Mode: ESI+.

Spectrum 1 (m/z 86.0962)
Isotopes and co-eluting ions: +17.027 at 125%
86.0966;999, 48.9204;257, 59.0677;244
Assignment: Composition C5H12N+; not identified further. A better scan would help confirm this. Eluted at 14.4 min. CE 50.

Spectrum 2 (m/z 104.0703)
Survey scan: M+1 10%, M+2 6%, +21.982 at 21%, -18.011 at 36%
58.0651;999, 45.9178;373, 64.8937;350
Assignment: Ion C4H10NO2+, likely [M+H]+ of C4H9NO2; structure open. Eluted at 14.3 min. CE 50.
Peaks: m/z 58.0651 C3H8N+
Structure candidates for C4H9NO2 [M+H]+, most likely first: Dimethylglycine, CN(C)CC(=O)O 26% | N-Ethylglycine, CCNCC(=O)O 6% | Methyl L-alaninate, COC(=O)C(C)N 4% | none of these 64%

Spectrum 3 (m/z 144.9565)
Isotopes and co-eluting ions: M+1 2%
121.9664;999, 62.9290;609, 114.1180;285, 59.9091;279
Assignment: Reads as inorganic or metal-containing ion. Eluted at 14.4 min. CE 50.

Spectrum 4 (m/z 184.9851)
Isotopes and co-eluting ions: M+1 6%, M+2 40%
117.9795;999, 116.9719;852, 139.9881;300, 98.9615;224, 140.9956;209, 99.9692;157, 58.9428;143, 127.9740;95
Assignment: Reads as inorganic or metal-containing ion. Eluted at 14.4 min. CE 50.

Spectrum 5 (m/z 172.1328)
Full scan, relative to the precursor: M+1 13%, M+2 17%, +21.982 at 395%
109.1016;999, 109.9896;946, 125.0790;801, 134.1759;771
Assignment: Composition C9H18NO2+; not identified further. Some main peaks are unassigned, so the spectrum may be mixed. Eluted at 14.3 min. CE 50.

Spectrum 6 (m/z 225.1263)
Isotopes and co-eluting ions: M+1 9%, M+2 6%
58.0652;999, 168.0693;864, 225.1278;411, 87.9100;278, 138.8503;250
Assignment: Tentative composition C8H21N2O3S+. Eluted at 14.4 min. CE 50.
Peaks: m/z 58.0652 C3H8N+ | m/z 168.0693 C5H14NO3S+ | m/z 225.1278 C8H21N2O3S+ precursor

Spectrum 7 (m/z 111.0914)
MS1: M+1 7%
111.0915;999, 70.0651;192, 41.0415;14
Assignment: Composition C6H11N2+; not identified further. A better scan would help confirm this. Eluted at 14.4 min. CE 50.
Peaks: m/z 70.0651 C4H8N+ | m/z 111.0915 C6H11N2+ precursor

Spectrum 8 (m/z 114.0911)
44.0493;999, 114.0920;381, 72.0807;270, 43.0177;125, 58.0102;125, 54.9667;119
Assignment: Ion C6H12NO+, likely [M+H]+ of C6H11NO; structure open. The spectrum may be mixed. Eluted at 14.4 min. CE 50.
Peaks: m/z 43.0177 C2H3O+ | m/z 44.0493 C2H6N+ | m/z 72.0807 C4H10N+ | m/z 114.0920 C6H12NO+ precursor
Structure candidates for C6H11NO [M+H]+, most likely first: 1-(2,3-dimethylaziridin-1-yl)ethanone, CC(=O)N1C(C)C1C 9% | 1-(2,2-dimethylaziridin-1-yl)ethanone, CC(=O)N1CC1(C)C 6% | none of these 85%

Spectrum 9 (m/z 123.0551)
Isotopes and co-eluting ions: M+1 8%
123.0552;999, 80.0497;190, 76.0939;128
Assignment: Ion C6H7N2O+, likely [M+H]+ of C6H6N2O; structure open. A better scan would help confirm this. Eluted at 14.4 min. CE 50.
Peaks: m/z 80.0497 C5H6N+ | m/z 123.0552 C6H7N2O+ precursor
Structure candidates for C6H6N2O [M+H]+, most likely first: Nicotinamide, NC(=O)c1cccnc1 44% | Isonicotinamide, NC(=O)c1ccncc1 24% | none of these 32%

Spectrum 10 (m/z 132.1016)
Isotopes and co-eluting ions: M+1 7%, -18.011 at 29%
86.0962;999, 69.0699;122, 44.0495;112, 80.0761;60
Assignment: [M+H]+ of C6H13NO2; probably Leucine, CC(C)CC(N)C(=O)O or a near isomer. Eluted at 14.3 min. CE 50.
Peaks: m/z 44.0495 C2H6N+ | m/z 69.0699 C5H9+ | m/z 86.0962 C5H12N+
Structure candidates for C6H13NO2 [M+H]+, most likely first: Leucine, CC(C)CC(N)C(=O)O 82% | none of these 18%

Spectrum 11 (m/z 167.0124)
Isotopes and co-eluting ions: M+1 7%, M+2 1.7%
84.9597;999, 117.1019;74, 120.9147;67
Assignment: Reads as inorganic or metal-containing ion. A better scan would help confirm this. Eluted at 14.3 min. CE 50.

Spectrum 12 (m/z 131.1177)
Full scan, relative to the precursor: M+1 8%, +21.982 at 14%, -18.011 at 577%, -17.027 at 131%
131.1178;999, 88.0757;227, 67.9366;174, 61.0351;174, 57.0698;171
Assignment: Ion C6H15N2O+, likely [M+H]+ of C6H14N2O; structure open. Eluted at 14.4 min. CE 50.
Peaks: m/z 57.0698 C4H9+ | m/z 88.0757 C4H10NO+ | m/z 131.1178 C6H15N2O+ precursor
Structure candidates for C6H14N2O [M+H]+, most likely first: Methyl-n-amylnitrosamine, CCCCCN(C)N=O 25% | none of these 75%

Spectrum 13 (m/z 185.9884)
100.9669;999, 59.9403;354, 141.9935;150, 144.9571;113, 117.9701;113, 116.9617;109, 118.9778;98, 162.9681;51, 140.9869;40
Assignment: Reads as inorganic or metal-containing ion. The spectrum may be mixed. Eluted at 14.4 min. CE 50.

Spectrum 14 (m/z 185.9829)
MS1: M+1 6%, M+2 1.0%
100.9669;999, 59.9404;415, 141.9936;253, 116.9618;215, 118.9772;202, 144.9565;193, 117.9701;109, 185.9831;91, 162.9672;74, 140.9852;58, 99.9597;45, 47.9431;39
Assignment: Reads as inorganic or metal-containing ion. Eluted at 14.4 min. CE 50.

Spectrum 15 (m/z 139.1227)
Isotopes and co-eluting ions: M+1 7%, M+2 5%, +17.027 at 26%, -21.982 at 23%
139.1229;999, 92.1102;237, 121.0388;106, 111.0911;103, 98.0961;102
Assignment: Composition C8H15N2+; not identified further. Eluted at 14.4 min. CE 50.

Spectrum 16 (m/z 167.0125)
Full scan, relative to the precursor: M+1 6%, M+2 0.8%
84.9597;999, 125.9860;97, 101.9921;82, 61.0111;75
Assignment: Reads as inorganic or metal-containing ion. Eluted at 14.4 min. CE 50.

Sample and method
MS platform: Thermo Orbitrap Exploris 240
This injection: run type: blank
Title: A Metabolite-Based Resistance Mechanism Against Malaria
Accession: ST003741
